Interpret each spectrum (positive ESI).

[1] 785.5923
357.2792  100 "C24H37O2+" / 375.2915  24 / 358.2813  20 / 785.5945  6 "C48H81O8+ (precursor)" / 215.1782  6 "C16H23+" / 175.1496  6 / 147.1172  4 / 359.2856  4 / 321.2586  3 / 413.2318  3 / 449.2650  3 / 373.2789  3 / 229.1942  3 / 355.2646  3 / 768.5883  3 / 339.2699  3 / 376.2903  3 / 195.1395  3 / 247.1667  3 / 395.2281  3 / 743.4313  2 / 133.1018  2 / 761.4297  2 / 209.1573  2 / 119.0845  2 / 227.1852  2 / 201.1669  2 / 149.1324  2
Annotation: Ion C48H81O8+, likely [M+H]+ of C48H80O8; structure open. Class: Steroids and steroid derivatives. Confidence 0.76. It comes off at 330 s.

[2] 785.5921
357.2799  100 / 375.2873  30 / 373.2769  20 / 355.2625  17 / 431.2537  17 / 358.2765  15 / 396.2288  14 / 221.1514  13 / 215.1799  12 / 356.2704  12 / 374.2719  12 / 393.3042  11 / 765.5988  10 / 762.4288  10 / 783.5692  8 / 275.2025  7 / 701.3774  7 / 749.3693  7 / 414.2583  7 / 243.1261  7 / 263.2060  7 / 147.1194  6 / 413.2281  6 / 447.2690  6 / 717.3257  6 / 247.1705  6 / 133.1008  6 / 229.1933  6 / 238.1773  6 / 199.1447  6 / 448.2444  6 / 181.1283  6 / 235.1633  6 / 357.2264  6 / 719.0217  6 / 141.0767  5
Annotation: The ion is C48H81O8+. It comes off at 331 s.

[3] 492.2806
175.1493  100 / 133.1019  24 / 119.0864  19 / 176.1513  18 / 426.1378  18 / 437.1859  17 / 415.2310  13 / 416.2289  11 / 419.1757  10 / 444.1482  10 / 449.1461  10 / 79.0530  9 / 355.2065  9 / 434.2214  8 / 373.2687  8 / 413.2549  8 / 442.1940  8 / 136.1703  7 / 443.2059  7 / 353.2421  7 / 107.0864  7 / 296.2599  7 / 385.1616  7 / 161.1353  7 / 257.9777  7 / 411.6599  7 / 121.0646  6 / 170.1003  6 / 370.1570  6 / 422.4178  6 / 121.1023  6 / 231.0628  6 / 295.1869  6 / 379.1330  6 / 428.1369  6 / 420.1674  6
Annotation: The ion is C23H42NO10+. This scan alone may not settle the call. It comes off at 331 s.

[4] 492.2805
175.1483  100 "C13H19+" / 415.2291  41 "C21H35O8+" / 147.1165  23 "C11H15+" / 176.1517  21 / 416.2326  17 / 355.2078  16 / 444.1538  16 / 105.0680  9 / 442.1816  9 / 177.1154  9 / 121.1009  8 "C9H13+" / 119.0844  8 "C9H11+" / 373.2000  8 "C22H29O5+" / 443.1929  8 / 475.3376  8 / 155.1022  7 / 295.1971  7 / 405.1641  7 / 426.1386  7 / 356.2157  7 / 98.9846  6 / 337.2058  6 / 357.1579  5 / 437.1842  5 / 111.0781  5 / 83.0099  5 / 83.0838  5 / 119.0574  5 / 419.1671  5 / 95.0437  5 / 445.2472  5 / 233.1879  5 "C16H25O+" / 296.0210  5 / 421.1381  5 / 167.0718  5 / 183.1160  5 "C14H15+"
Annotation: Ion C23H42NO10+, likely [M+NH4]+ of C23H38O10; structure open. This scan alone may not settle the call. Confidence 0.87. It comes off at 332 s.

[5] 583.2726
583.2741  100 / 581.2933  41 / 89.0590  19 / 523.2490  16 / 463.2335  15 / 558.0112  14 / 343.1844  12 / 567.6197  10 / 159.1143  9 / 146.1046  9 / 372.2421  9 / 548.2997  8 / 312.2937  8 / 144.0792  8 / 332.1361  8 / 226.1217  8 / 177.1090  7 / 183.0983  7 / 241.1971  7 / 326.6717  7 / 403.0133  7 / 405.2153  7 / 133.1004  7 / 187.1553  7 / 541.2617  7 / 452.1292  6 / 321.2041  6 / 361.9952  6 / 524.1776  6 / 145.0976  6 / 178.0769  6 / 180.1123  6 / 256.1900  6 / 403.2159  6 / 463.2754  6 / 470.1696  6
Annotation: Ion formula probably C29H43O12+. This scan alone may not settle the call. It comes off at 334 s.

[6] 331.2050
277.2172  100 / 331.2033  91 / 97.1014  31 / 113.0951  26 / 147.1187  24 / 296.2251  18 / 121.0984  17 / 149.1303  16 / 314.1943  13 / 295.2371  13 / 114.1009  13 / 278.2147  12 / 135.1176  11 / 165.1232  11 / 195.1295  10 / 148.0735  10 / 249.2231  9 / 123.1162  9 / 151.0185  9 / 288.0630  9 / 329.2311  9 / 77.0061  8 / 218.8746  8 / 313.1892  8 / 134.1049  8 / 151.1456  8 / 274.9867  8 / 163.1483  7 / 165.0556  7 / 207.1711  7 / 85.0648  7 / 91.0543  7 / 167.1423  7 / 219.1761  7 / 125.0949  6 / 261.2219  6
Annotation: Low-mass fragments fit 163.1483 C12H19+, 123.1162 C9H15+, 97.1014 C7H13+, 91.0543 C7H7+, 85.0648 C5H9O+. It comes off at 335 s.

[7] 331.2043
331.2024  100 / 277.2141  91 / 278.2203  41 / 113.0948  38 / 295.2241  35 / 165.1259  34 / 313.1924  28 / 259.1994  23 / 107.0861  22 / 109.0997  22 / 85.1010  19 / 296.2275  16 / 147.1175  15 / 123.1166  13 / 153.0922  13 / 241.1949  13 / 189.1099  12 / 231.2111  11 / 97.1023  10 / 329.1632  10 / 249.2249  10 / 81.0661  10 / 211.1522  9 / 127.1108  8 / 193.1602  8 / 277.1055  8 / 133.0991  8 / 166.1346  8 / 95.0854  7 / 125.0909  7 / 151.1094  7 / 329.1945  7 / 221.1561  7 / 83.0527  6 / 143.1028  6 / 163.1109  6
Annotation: Ion formula probably C16H31N2O3S+. The call may need more than this one scan. It comes off at 336 s.

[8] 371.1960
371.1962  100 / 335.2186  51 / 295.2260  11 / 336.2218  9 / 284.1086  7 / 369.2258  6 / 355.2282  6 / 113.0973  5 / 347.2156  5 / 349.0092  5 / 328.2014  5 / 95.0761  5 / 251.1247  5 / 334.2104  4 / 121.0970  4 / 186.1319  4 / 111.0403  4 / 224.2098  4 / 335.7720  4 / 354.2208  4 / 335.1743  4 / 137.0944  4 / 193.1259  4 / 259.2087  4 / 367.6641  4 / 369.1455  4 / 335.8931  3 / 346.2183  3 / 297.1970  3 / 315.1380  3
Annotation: Precursor loses HCl to 335.2186. Low-mass fragments fit 121.0970 C4H13N2O2+. It comes off at 336 s.

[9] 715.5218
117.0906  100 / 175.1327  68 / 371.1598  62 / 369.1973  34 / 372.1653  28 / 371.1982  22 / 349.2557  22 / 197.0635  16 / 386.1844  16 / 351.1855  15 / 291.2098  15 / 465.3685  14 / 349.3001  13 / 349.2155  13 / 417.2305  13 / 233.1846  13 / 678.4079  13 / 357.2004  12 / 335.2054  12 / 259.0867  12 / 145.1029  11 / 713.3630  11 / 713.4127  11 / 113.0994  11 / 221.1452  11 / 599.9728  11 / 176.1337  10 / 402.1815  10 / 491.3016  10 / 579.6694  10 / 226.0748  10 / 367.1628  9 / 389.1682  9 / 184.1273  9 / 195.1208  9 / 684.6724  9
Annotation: The ion is C36H75O13+. This scan alone may not settle the call. It comes off at 338 s.

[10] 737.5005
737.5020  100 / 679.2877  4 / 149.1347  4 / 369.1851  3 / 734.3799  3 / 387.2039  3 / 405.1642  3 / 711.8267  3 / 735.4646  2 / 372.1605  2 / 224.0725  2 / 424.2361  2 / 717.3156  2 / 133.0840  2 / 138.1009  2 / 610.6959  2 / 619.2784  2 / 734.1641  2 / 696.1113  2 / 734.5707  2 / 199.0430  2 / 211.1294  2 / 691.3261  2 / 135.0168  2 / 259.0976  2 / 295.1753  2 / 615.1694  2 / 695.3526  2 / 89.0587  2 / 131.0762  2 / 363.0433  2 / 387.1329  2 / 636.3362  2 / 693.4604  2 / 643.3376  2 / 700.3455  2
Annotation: The ion is C36H74NaO13+. Another ion of the same compound would help confirm this. It comes off at 338 s.

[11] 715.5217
117.0905  100 "C6H13O2+" / 175.1328  92 "C9H19O3+" / 233.1767  60 / 371.1609  48 / 715.5188  23 "C36H75O13+ (precursor)" / 371.2044  19 "C19H31O7+" / 407.3144  13 / 291.2102  12 "C22H27+" / 115.0755  11 "C6H11O2+" / 335.2207  11 "C20H31O4+" / 372.1690  11 / 234.1797  9 / 275.1307  9 / 369.1960  9 / 430.7503  9 / 712.4280  8 / 243.1500  8 / 357.1770  7 / 632.0329  7 / 89.0583  7 / 127.0728  7 / 199.1238  7 / 269.1371  7 "C14H21O5+" / 712.7651  7 / 85.0988  7 / 144.9339  7 / 421.1925  7 / 87.0435  7 "C4H7O2+" / 349.2584  6 "C18H37O6+" / 608.0657  6 / 131.0883  6 / 425.3084  6 "C21H45O8+" / 502.9845  6 / 289.0458  6 / 357.2091  6 "C15H33O9+" / 370.1534  6
Annotation: [M+H]+ of C36H74O13; best candidate, uncertain: PPG (12), CC(O)COC(C)COC(C)COC(C)COC(C)COC(C)COC(C)COC(C)COC(C)COC(C)COC(C)COC(C)CO. Class: Organooxygen compounds. Confidence 0.50. It comes off at 339 s.
Possible structures for C36H74O13 [M+H]+ (probability): PPG (12), CC(O)COC(C)COC(C)COC(C)COC(C)COC(C)COC(C)COC(C)COC(C)COC(C)COC(C)COC(C)CO 50% | something else 50%

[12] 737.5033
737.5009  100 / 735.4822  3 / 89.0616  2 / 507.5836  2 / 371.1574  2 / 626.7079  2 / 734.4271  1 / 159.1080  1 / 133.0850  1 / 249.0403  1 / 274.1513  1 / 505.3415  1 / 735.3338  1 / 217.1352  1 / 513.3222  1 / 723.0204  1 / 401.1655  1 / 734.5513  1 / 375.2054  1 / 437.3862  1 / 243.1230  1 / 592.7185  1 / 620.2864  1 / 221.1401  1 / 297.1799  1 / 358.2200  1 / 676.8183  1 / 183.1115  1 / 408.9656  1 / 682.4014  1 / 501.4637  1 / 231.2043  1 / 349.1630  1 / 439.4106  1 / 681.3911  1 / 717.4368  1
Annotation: The ion is C36H74NaO13+. Another ion of the same compound would help confirm this. It comes off at 339 s.

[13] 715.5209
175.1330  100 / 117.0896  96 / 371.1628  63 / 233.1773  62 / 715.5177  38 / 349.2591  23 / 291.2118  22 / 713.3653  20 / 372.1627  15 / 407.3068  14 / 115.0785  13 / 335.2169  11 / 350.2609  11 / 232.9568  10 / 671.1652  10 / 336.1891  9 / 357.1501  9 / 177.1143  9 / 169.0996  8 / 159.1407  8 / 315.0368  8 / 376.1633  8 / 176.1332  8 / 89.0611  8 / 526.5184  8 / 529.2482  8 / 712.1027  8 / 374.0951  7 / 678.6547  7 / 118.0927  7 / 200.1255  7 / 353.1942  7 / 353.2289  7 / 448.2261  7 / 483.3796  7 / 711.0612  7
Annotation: [M+H]+ of C36H74O13; best candidate, uncertain: PPG (12), CC(O)COC(C)COC(C)COC(C)COC(C)COC(C)COC(C)COC(C)COC(C)COC(C)COC(C)COC(C)CO. It comes off at 339 s.

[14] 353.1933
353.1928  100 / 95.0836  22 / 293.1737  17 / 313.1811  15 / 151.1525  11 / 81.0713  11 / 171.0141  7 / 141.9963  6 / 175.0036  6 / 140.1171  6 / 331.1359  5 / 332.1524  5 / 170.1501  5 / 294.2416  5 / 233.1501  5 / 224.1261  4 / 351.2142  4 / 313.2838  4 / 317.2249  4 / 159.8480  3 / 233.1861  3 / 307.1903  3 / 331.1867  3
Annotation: Ion formula probably C17H30NaO6+. It comes off at 340 s.

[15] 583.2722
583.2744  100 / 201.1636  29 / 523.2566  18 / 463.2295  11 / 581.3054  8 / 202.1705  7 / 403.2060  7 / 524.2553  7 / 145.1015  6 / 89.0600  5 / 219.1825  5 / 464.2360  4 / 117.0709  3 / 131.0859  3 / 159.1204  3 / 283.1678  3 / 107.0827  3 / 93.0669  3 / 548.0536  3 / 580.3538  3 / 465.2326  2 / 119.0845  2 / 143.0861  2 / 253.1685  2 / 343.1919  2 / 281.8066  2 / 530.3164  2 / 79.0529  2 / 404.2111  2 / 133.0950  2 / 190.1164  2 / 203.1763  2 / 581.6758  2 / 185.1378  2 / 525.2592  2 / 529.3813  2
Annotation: Precursor loses C6H12O6 to 403.2060. Low-mass fragments fit 119.0845 C9H11+, 89.0600 C4H9O2+. Commonly read as 89.0600 (polyethylene glycol unit), though other structures fit. It comes off at 341 s.

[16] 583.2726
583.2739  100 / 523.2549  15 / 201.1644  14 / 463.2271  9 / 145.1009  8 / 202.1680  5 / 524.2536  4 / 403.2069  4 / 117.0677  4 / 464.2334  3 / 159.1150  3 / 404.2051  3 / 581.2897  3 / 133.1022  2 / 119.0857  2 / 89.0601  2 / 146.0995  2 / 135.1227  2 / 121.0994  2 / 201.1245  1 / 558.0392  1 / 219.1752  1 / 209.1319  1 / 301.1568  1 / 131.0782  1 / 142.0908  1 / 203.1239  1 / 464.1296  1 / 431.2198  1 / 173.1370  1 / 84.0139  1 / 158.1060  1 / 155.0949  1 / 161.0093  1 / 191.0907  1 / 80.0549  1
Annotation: Precursor loses C6H12O6 to 403.2069. Low-mass fragments fit 145.1009 C11H13+, 119.0857 C9H11+, 89.0601 C4H9O2+. It comes off at 342 s.

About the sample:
Organism or sample type: Homo sapiens
Instrument: maXis
Study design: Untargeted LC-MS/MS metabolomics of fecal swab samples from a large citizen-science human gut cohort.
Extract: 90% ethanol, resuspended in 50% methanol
Clinical group: unhealthy (not otherwise specified)
Material: feces
Title: AmericanGut3K dataset
Repository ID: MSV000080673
